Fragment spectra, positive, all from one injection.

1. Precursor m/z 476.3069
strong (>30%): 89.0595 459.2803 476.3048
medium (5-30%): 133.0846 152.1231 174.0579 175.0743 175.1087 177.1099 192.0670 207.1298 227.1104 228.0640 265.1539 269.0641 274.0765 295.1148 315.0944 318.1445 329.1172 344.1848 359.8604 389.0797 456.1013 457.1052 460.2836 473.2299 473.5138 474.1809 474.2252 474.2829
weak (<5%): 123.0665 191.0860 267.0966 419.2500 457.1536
Mass differences fit NH3 to 459.2803. Fragments with one fitting formula: 89.0595 C4H9O2+. Tentative formulas, best first: C24H43N3NaO5+, score 0.09. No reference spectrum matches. tR 2.5 min.

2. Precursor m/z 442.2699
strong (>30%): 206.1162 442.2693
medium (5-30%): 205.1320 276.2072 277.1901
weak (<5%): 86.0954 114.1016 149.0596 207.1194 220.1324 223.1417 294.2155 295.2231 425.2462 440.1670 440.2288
Ion C25H36N3O4+, likely [M+H]+ of C25H35N3O4; structure open. Likely class: Phenols. (p = 0.87). tR 2.5 min.
Assigned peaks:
- 442.2693 C25H36N3O4+ (precursor)
- 294.2155 C16H28N3O2+
- 277.1901 C16H25N2O2+
- 276.2072 C16H26N3O+
- 220.1324 C13H18NO2+
- 206.1162 C12H16NO2+
- 205.1320 C12H17N2O+
Ranked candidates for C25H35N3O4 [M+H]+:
- 11% NCCCCN(CCCNC(=O)CCc1ccc(O)cc1)C(=O)CCc1ccc(O)cc1 (in silico)
- 5% O=C(CCc1ccc(O)cc1)NCCCCNCCCNC(=O)CCc1ccc(O)cc1 (in silico)
- 84% none of these

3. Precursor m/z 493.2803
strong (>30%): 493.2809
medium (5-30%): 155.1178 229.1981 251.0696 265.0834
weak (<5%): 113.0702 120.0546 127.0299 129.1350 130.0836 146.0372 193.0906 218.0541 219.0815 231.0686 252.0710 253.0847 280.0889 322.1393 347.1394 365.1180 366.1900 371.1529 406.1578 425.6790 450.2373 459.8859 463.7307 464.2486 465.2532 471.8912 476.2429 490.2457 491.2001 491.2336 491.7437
Fragments with one fitting formula: 155.1178 C8H15N2O+, 120.0546 C6H6N3+, 113.0702 C5H9N2O+. No confident formula. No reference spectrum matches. tR 2.4 min.

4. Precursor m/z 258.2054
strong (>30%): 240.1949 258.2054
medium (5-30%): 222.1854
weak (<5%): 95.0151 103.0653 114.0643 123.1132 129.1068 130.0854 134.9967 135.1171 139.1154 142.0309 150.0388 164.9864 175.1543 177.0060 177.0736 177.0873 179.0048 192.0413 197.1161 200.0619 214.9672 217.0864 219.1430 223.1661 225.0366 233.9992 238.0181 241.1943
Ion C14H28NO3+, likely [M+H]+ of C14H27NO3; structure open. (p = 0.84). tR 2.3 min.
Assigned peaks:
- 258.2054 C14H28NO3+ (precursor)
- 240.1949 C14H26NO2+ (loss of H2O)
- 222.1854 C14H24NO+ (loss of 2 H2O)
- 135.1171 C10H15+

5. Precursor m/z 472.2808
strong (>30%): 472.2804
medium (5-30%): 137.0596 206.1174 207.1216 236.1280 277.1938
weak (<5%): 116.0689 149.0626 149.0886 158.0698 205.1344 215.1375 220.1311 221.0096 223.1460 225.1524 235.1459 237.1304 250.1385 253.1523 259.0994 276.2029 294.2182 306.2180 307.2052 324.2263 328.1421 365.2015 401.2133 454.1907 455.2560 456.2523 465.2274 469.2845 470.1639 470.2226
Tentative composition C26H38N3O5+. (p = 0.64). tR 2.5 min.
Assigned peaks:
- 472.2804 C26H38N3O5+ (precursor)
- 324.2263 C17H30N3O3+
- 307.2052 C22H27O+
- 277.1938 C21H25+
- 250.1385 C9H20N3O5+
- 236.1280 C13H18NO3+
- 215.1375 C10H19N2O3+
- 206.1174 C12H16NO2+
- 137.0596 C8H9O2+
Ranked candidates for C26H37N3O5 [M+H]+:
- 7% COc1cc(CCC(=O)NCCCN(CCCCN)C(=O)CCc2ccc(O)cc2)ccc1O (in silico)
- 3% COc1cc(CCC(=O)NCCCCNCCCNC(=O)CCc2ccc(O)cc2)ccc1O (in silico)
- 90% none of these

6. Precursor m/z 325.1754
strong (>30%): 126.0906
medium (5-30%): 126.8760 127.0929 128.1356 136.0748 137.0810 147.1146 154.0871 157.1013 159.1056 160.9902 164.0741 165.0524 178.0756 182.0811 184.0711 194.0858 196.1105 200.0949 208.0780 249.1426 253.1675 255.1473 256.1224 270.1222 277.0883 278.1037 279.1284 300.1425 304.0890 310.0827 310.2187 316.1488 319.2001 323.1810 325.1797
Ion C16H25N2O5+, likely [M+H]+ of C16H24N2O5; structure open. This scan alone may not settle the call. (p = 0.74). tR 2.6 min.
Assigned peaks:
- 249.1426 C10H21N2O5+ (loss of C6H4)
- 182.0811 C9H12NO3+
- 157.1013 C12H13+
- 137.0810 C5H13O4+
- 136.0748 C8H10NO+
- 126.0906 C7H12NO+

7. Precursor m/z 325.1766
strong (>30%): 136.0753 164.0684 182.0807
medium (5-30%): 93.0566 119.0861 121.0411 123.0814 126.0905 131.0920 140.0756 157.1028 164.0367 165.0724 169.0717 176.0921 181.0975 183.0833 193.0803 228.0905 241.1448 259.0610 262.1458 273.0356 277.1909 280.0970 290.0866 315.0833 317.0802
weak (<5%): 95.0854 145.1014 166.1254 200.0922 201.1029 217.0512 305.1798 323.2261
Ion C16H25N2O5+, likely [M+H]+ of C16H24N2O5; structure open. This scan alone may not settle the call. (p = 0.74). tR 2.8 min.
Assigned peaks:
- 200.0922 C9H14NO4+
- 182.0807 C9H12NO3+
- 181.0975 C9H13N2O2+
- 176.0921 C7H14NO4+
- 145.1014 C11H13+
- 136.0753 C8H10NO+
- 126.0905 C7H12NO+
- 119.0861 C9H11+
- 95.0854 C7H11+

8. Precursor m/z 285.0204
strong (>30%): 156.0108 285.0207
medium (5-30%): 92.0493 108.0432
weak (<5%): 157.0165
[M+H]+ of C10H9ClN4O2S; best candidate, uncertain: Sulfachloropyridazine, Nc1ccc(S(=O)(=O)Nc2ccc(Cl)nn2)cc1. Likely class: Benzene and substituted derivatives. (p = 0.61). tR 2.5 min.
Assigned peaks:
- 285.0207 C10H10ClN4O2S+ (precursor)
- 156.0108 C6H6NO2S+
- 92.0493 C6H6N+
Ranked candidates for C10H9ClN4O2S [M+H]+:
- 61% Sulfachloropyridazine, Nc1ccc(S(=O)(=O)Nc2ccc(Cl)nn2)cc1
- 4% Sulfaclozine, Nc1ccc(S(=O)(=O)Nc2cncc(Cl)n2)cc1
- 35% none of these

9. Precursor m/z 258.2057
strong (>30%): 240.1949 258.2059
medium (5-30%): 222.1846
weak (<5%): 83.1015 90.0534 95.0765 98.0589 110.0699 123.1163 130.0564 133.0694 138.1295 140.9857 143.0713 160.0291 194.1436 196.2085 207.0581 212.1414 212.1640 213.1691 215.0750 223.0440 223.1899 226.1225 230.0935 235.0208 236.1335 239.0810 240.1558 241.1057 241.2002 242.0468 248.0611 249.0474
Ion C14H28NO3+, likely [M+H]+ of C14H27NO3; structure open. This scan alone may not settle the call. (p = 0.78). tR 2.4 min.
Assigned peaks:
- 258.2059 C14H28NO3+ (precursor)
- 240.1949 C14H26NO2+ (loss of H2O)
- 222.1846 C14H24NO+ (loss of 2 H2O)
- 123.1163 C9H15+

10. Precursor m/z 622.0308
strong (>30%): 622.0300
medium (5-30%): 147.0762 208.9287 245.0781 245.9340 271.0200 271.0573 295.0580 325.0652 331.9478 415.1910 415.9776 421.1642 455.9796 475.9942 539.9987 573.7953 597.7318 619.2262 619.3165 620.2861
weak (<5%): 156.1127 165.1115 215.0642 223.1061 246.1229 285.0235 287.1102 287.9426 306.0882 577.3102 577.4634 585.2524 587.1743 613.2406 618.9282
Fragments with one fitting formula: 156.1127 C7H14N3O+, 147.0762 C5H11N2O3+. No confident formula. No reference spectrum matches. tR 2.7 min.

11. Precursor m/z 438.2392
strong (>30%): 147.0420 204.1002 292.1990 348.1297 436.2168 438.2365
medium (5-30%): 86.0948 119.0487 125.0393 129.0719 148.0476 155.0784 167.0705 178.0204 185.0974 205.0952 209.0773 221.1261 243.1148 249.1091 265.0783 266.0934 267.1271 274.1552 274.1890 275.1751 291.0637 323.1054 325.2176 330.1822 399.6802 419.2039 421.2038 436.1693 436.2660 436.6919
[M+H]+ of C25H31N3O4; best candidate, uncertain: Dicoumaroyl Spermidine, O=C(C=Cc1ccc(O)cc1)NCCCCNCCCNC(=O)C=Cc1ccc(O)cc1. tR 2.7 min.

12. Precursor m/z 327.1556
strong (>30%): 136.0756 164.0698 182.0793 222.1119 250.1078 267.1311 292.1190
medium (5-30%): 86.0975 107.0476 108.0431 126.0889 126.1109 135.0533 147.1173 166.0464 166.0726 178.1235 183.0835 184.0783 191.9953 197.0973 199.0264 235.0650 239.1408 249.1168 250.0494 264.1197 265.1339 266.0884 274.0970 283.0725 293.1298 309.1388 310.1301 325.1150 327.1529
Composition C15H23N2O6+; not identified further. This scan alone may not settle the call. tR 2.6 min.

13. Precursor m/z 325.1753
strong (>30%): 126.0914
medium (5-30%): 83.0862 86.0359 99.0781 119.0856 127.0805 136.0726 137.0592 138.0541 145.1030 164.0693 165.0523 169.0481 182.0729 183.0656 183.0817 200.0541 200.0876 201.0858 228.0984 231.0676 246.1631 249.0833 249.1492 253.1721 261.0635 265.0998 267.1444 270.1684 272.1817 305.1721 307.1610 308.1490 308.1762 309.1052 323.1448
Mass differences fit NH3 to 308.1490. Tentative formulas, best first: C16H25N2O5+, score 0.92. If right, neutral C16H24N2O5, [M+H]+. Under C16H25N2O5+: fragments: 308.1490 C16H22NO5+, 270.1684 C14H24NO4+, 201.0858 C8H13N2O4+, 200.0541 C8H10NO5+, 183.0656 C9H11O4+, 169.0481 C8H9O4+, 164.0693 C9H10NO2+, 138.0541 C7H8NO2+, 137.0592 C8H9O2+, 126.0914 C7H12NO+, 119.0856 C9H11+, 83.0862 C6H11+. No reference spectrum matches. tR 2.6 min.

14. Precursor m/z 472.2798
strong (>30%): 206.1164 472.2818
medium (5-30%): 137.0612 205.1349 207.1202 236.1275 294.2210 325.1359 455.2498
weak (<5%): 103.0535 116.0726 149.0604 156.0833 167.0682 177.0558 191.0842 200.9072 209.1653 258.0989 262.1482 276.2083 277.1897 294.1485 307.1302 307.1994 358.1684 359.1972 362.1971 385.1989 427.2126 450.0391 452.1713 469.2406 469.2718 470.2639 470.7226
Tentative composition C26H38N3O5+. (p = 0.60). tR 2.6 min.
Assigned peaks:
- 472.2818 C26H38N3O5+ (precursor)
- 385.1989 C23H29O5+ (loss of C3H9N3)
- 359.1972 C20H27N2O4+
- 307.1994 C17H27N2O3+
- 294.2210 C21H28N+
- 294.1485 C19H20NO2+
- 277.1897 C16H25N2O2+
- 276.2083 C18H28O2+•
- 236.1275 C13H18NO3+
- 209.1653 C12H21N2O+
- 206.1164 C12H16NO2+
- 191.0842 C15H11+
- 167.0682 C7H9N3O2+•
- 103.0535 C8H7+

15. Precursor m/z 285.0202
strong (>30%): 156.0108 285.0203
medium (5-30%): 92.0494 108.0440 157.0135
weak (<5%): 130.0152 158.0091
[M+H]+ of C10H9ClN4O2S; best candidate, uncertain: Sulfachloropyridazine, Nc1ccc(S(=O)(=O)Nc2ccc(Cl)nn2)cc1. Likely class: Benzene and substituted derivatives. (p = 0.61). tR 2.6 min.
Assigned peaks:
- 285.0203 C10H10ClN4O2S+ (precursor)
- 156.0108 C6H6NO2S+
- 108.0440 C6H6NO+
- 92.0494 C6H6N+
Ranked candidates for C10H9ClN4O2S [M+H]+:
- 61% Sulfachloropyridazine, Nc1ccc(S(=O)(=O)Nc2ccc(Cl)nn2)cc1
- 4% Sulfaclozine, Nc1ccc(S(=O)(=O)Nc2cncc(Cl)n2)cc1
- 35% none of these

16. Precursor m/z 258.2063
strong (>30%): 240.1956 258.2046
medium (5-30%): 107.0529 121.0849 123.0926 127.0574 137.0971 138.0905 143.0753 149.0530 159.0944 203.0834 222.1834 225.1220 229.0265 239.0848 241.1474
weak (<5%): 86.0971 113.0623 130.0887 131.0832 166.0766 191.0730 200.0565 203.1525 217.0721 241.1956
Tentative composition C14H28NO3+. tR 2.4 min.

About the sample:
Organism or sample type: Mus musculus
MS platform: Bruker impact HD (Q-TOF)
Time: embryonic day 17.5
Material: feces
Dataset: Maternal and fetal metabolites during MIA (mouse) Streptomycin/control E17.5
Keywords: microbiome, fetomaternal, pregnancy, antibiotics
